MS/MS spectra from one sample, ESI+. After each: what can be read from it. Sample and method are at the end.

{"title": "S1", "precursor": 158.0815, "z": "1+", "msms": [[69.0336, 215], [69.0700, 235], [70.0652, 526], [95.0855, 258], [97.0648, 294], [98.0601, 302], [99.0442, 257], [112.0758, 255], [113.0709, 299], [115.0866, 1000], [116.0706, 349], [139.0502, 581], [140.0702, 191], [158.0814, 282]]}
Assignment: C7H12NO3+; most likely C7H11NO3 as [M+H]+. No structure assigned. tR 0.4 min.

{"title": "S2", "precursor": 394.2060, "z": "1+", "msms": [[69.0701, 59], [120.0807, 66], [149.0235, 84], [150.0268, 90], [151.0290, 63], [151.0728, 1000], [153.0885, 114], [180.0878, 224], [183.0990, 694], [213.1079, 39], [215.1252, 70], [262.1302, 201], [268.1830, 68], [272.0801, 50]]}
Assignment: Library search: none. Formula: undetermined. Small ions: 120.0807 C8H10N+, 69.0701 C5H9+. tR 0.5 min.

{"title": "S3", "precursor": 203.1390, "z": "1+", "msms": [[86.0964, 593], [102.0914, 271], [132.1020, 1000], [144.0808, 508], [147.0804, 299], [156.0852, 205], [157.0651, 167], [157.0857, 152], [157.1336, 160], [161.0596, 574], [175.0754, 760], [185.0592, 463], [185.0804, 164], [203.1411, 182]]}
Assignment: C9H19N2O3+; most likely C9H18N2O3 as [M+H]+. No structure assigned. tR 0.7 min.

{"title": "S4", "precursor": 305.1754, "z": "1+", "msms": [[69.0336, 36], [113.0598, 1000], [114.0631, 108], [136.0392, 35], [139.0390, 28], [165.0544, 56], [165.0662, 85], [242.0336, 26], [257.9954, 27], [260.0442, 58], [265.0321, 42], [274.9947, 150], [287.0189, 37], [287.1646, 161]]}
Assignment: C18H25O4+; most likely C18H24O4 as [M+H]+. No structure assigned. A better scan would help confirm this. Estimated probability 0.81. tR 0.8 min.
Peak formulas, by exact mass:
  113.0598 C6H9O2+
  165.0544 C9H9O3+
  287.1646 C18H23O3+

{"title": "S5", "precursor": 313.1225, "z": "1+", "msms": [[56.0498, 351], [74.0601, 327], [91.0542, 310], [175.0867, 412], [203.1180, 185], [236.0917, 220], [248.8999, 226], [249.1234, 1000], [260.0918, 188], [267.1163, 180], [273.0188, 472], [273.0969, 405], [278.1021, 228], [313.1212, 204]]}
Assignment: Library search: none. Formula: undetermined. Losses from the precursor: CH2O2 to 267.1163. Small ions: 91.0542 C7H7+, 74.0601 C3H8NO+, 56.0498 C3H6N+. Possible markers: 91.0542 (benzyl or tropylium). tR 1.0 min.

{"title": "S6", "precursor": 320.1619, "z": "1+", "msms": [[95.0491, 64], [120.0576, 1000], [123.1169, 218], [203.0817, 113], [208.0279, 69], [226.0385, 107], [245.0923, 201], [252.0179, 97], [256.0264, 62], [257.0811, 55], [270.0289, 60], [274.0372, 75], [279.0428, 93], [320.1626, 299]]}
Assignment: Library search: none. Formula: undetermined. Small ions: 123.1169 C9H15+, 95.0491 C6H7O+. tR 1.3 min.

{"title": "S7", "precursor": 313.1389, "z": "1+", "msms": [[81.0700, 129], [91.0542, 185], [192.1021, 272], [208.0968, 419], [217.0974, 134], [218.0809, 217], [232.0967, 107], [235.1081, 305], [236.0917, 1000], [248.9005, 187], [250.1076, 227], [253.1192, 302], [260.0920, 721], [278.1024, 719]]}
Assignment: C14H21N2O6+; most likely C14H20N2O6 as [M+H]+. No structure assigned. Estimated probability 0.81. tR 1.4 min.
Peak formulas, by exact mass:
  81.0700 C6H9+
  91.0542 C7H7+
  192.1021 C11H14NO2+
  208.0968 C11H14NO3+
  217.0974 C12H13N2O2+
  218.0809 C12H12NO3+
  232.0967 C13H14NO3+
  235.1081 C12H15N2O3+
  236.0917 C12H14NO4+
  250.1076 C13H16NO4+
  253.1192 C12H17N2O4+
  260.0920 C14H14NO4+
  278.1024 C14H16NO5+

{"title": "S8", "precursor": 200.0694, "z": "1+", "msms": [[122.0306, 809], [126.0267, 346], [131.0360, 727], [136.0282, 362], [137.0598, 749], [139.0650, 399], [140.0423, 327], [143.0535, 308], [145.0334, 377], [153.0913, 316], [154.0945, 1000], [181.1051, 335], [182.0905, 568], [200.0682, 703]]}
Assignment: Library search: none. Formula: undetermined. Small ions: 137.0598 C8H9O2+. tR 2.6 min.

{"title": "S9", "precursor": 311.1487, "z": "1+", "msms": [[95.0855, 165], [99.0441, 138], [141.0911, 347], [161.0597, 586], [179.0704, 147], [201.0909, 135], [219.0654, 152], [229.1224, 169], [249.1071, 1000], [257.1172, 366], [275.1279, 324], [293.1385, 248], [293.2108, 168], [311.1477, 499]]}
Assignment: C16H23O6+; most likely C16H22O6 as [M+H]+. No structure assigned. Estimated probability 0.92. tR 2.6 min.
Peak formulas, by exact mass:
  95.0855 C7H11+
  99.0441 C5H7O2+
  141.0911 C8H13O2+
  161.0597 C10H9O2+
  179.0704 C10H11O3+
  201.0909 C13H13O2+
  229.1224 C15H17O2+
  257.1172 C16H17O3+
  275.1279 C16H19O4+
  293.1385 C16H21O5+
  311.1477 C16H23O6+ precursor

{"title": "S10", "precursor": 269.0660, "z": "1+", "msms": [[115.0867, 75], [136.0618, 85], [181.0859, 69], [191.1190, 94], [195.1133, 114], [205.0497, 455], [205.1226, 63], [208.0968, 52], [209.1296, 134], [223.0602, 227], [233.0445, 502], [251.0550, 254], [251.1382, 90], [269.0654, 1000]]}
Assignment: C12H13O7+; most likely C12H12O7 as [M+H]+. No structure assigned. Estimated probability 0.78. tR 2.7 min.
Peak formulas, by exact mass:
  181.0859 C10H13O3+
  205.0497 C11H9O4+
  223.0602 C11H11O5+
  233.0445 C12H9O5+
  251.0550 C12H11O6+
  269.0654 C12H13O7+ precursor

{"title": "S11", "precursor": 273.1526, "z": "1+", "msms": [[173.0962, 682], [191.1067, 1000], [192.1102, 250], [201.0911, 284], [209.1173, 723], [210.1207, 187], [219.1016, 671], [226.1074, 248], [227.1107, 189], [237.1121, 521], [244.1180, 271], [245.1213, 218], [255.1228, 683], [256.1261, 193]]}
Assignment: The ion is C13H22NO5+. What was isolated is the M+1 isotope of that ion. Estimated probability 0.98. tR 2.9 min.

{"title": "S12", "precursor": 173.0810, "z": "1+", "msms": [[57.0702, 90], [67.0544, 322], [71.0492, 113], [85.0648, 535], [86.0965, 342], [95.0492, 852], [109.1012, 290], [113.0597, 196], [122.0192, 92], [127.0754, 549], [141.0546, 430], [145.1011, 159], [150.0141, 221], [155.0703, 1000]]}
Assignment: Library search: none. Formula: undetermined. Losses from the precursor: H2O to 155.0703, CH4O to 141.0546, CH2O2 to 127.0754, C2H4O2 to 113.0597. Small ions: 155.0703 C8H11O3+, 141.0546 C7H9O3+, 127.0754 C7H11O2+, 113.0597 C6H9O2+, 95.0492 C6H7O+, 85.0648 C5H9O+, 71.0492 C4H7O+, 67.0544 C5H7+, 57.0702 C4H9+. tR 3.0 min.

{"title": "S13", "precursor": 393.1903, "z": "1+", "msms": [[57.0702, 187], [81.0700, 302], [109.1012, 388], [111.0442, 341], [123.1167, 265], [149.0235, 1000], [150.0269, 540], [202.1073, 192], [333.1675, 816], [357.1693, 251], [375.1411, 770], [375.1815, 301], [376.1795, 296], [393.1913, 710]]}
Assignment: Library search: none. Formula: undetermined. Losses from the precursor: 2 H2O to 357.1693. Small ions: 123.1167 C9H15+, 111.0442 C6H7O2+, 109.1012 C8H13+, 81.0700 C6H9+, 57.0702 C4H9+. tR 3.4 min.

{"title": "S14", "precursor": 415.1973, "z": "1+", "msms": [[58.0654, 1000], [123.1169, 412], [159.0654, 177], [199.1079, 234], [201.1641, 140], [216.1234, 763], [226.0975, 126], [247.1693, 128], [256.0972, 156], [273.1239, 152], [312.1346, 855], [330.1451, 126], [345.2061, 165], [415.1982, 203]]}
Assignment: Ion formula probably C21H27N4O5+. Estimated probability 0.78. tR 3.4 min.
Peak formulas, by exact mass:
  58.0654 C3H8N+
  123.1169 C9H15+
  159.0654 C7H11O4+
  199.1079 C9H15N2O3+
  201.1641 C15H21+
  216.1234 C10H18NO4+
  226.0975 C13H12N3O+
  247.1693 C16H23O2+
  256.0972 C15H14NO3+
  273.1239 C15H17N2O3+
  312.1346 C17H18N3O3+
  330.1451 C17H20N3O4+
  415.1982 C21H27N4O5+ precursor

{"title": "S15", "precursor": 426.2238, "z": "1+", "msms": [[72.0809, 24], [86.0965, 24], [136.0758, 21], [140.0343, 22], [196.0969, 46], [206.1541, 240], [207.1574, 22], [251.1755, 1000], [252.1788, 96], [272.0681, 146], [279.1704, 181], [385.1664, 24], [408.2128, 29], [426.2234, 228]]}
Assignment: Ion formula probably C20H32N3O7+. Another ion of the same compound would help confirm this. Estimated probability 0.72. tR 3.7 min.
Peak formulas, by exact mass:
  196.0969 C10H14NO3+
  206.1541 C13H20NO+
  251.1755 C14H23N2O2+
  279.1704 C15H23N2O3+
  426.2234 C20H32N3O7+ precursor

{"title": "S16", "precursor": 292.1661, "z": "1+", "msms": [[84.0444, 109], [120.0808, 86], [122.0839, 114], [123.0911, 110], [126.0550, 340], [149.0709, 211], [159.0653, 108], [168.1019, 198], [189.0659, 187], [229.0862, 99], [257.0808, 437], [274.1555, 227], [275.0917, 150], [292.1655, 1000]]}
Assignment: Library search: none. Formula: undetermined. Losses from the precursor: H2O to 274.1555. Small ions: 126.0550 C6H8NO2+, 120.0808 C8H10N+, 84.0444 C4H6NO+. Possible markers: 120.0808 (phenylalanine immonium), 84.0444 (glutamate or glutamine fragment). tR 3.7 min.

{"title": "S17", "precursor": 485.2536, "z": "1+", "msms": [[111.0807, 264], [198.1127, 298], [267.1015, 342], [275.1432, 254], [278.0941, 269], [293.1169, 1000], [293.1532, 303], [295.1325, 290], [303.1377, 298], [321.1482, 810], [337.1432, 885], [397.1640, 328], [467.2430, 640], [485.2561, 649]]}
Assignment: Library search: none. Formula: undetermined. Losses from the precursor: H2O to 467.2430. Small ions: 111.0807 C7H11O+. tR 3.8 min.

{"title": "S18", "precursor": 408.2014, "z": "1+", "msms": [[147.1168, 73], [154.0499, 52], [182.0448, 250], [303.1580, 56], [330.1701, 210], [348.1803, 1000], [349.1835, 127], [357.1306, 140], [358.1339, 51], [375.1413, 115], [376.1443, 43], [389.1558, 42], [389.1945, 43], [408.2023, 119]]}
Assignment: Ion formula probably C21H30NO7+. Estimated probability 0.65. tR 4.3 min.
Peak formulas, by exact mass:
  147.1168 C11H15+
  154.0499 C7H8NO3+
  182.0448 C8H8NO4+
  330.1701 C19H24NO4+
  348.1803 C19H26NO5+
  408.2023 C21H30NO7+ precursor

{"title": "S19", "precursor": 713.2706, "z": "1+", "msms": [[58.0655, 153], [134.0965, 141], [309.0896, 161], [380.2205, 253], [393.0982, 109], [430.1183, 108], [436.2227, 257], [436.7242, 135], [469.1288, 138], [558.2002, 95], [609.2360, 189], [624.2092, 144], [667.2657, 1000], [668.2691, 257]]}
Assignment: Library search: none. Formula: undetermined. Losses from the precursor: CH2O2 to 667.2657. Small ions: 134.0965 C9H12N+, 58.0655 C3H8N+. tR 4.6 min.

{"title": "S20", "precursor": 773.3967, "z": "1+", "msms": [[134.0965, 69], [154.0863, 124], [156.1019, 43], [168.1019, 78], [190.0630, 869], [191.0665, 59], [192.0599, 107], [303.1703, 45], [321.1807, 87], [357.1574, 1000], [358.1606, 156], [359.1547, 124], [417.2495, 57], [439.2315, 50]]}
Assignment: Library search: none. Formula: undetermined. Small ions: 168.1019 C9H14NO2+, 154.0863 C8H12NO2+, 134.0965 C9H12N+. tR 4.7 min.

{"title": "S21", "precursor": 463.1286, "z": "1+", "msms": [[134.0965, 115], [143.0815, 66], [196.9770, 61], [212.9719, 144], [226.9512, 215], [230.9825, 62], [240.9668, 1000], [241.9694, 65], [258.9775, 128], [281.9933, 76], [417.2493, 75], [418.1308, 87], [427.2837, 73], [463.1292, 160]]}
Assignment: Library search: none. Formula: undetermined. Small ions: 143.0815 C6H11N2O2+, 134.0965 C9H12N+. tR 4.8 min.

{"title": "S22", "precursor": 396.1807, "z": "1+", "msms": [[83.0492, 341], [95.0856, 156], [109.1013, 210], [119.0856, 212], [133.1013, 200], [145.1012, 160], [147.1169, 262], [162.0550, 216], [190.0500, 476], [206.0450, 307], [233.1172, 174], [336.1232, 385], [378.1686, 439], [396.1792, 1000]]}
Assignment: C23H26NO5+; most likely C23H25NO5 as [M+H]+. No structure assigned. Estimated probability 0.73. tR 4.8 min.
Peak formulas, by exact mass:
  83.0492 C5H7O+
  95.0856 C7H11+
  109.1013 C8H13+
  119.0856 C9H11+
  133.1013 C10H13+
  145.1012 C11H13+
  147.1169 C11H15+
  162.0550 C9H8NO2+
  190.0500 C10H8NO3+
  206.0450 C10H8NO4+
  233.1172 C14H17O3+
  336.1232 C20H18NO4+
  396.1792 C23H26NO5+ precursor

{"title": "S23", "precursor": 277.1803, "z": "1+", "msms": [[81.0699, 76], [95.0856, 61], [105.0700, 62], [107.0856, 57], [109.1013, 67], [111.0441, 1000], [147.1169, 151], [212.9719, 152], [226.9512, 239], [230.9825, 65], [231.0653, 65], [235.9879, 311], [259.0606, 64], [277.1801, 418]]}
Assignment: C17H25O3+; most likely C17H24O3 as [M+H]+. No structure assigned. Estimated probability 0.77. tR 4.9 min.
Peak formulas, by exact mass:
  81.0699 C6H9+
  95.0856 C7H11+
  105.0700 C8H9+
  107.0856 C8H11+
  109.1013 C8H13+
  111.0441 C6H7O2+
  147.1169 C11H15+
  277.1801 C17H25O3+ precursor

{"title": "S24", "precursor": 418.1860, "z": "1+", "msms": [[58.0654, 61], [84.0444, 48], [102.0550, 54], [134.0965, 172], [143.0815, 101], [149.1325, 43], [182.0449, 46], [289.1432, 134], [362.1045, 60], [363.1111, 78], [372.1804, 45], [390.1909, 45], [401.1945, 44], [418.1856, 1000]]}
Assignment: C22H28NO7+; most likely C22H27NO7 as [M+H]+. No structure assigned. Estimated probability 0.84. tR 5.2 min.
Peak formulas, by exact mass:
  58.0654 C3H8N+
  84.0444 C4H6NO+
  102.0550 C4H8NO2+
  134.0965 C9H12N+
  149.1325 C11H17+
  182.0449 C8H8NO4+
  289.1432 C17H21O4+
  372.1804 C21H26NO5+
  390.1909 C21H28NO6+
  418.1856 C22H28NO7+ precursor

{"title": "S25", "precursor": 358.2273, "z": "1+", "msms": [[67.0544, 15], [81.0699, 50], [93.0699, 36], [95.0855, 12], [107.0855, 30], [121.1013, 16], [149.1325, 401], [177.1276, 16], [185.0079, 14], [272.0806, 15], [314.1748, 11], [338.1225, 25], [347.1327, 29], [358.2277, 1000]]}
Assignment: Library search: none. Tentative formulas, best first: C24H28N3+ (61% of fragment height). Small ions: 149.1325 C11H17+, 107.0855 C8H11+, 93.0699 C7H9+, 81.0699 C6H9+. tR 5.6 min.

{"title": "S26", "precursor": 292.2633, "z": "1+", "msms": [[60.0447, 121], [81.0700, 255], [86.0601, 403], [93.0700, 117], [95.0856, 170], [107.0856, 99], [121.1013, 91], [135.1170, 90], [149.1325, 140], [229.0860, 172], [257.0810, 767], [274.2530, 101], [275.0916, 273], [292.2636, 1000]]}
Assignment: The ion is C19H34NO+. Estimated probability 0.92. tR 5.9 min.
Peak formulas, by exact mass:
  60.0447 C2H6NO+
  81.0700 C6H9+
  86.0601 C4H8NO+
  93.0700 C7H9+
  95.0856 C7H11+
  107.0856 C8H11+
  121.1013 C9H13+
  135.1170 C10H15+
  149.1325 C11H17+
  274.2530 C19H32N+
  292.2636 C19H34NO+ precursor

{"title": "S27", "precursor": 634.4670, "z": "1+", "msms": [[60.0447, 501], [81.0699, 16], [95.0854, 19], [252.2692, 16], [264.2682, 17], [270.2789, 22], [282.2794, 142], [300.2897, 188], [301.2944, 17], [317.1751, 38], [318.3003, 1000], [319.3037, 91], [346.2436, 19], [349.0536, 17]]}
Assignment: Ion formula probably C37H64NO7+. Estimated probability 0.51. tR 5.9 min.
Peak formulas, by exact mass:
  60.0447 C2H6NO+
  282.2794 C18H36NO+
  300.2897 C18H38NO2+
  318.3003 C18H40NO3+

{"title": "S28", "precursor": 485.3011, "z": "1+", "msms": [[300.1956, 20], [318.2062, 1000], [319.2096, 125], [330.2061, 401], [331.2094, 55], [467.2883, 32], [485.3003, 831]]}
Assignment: C28H41N2O5+; most likely C28H40N2O5 as [M+H]+. No structure assigned. Estimated probability 0.78. tR 5.9 min.
Peak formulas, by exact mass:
  318.2062 C19H28NO3+
  330.2061 C20H28NO3+
  485.3003 C28H41N2O5+ precursor
Structure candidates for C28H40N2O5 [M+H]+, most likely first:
  CCC1CN2CCc3cc(OC)c(OC)c(O)c3C2CC1CC1NCCC2CC(=O)C(OC)=CC21 (in silico) (8%)
  CCC1CN2CCc3c(cc(OC)c(OC)c3O)C2CC1CC1NCCC2CC(=O)C(OC)=CC21 (in silico) (6%)
  other (86%)

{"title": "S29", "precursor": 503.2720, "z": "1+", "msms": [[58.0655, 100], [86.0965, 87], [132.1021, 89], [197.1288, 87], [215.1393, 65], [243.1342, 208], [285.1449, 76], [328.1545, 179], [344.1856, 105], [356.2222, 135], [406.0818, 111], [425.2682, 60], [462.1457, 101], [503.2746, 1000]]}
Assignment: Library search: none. Formula: undetermined. Small ions: 132.1021 C6H14NO2+, 86.0965 C5H12N+, 58.0655 C3H8N+. Possible markers: 86.0965 (leucine or isoleucine immonium). tR 6.0 min.

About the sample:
Species: Alternaria
Instrument: Q Exactive
Sample metadata: material: fungal culture extract; time: 3 weeks; extract: ethyl acetate; method: C18 reverse phase, positive ESI, Q Exactive
Title: Chemical and Genetic Fungal Diversity
Keywords: LCMS, ALTERNARIA
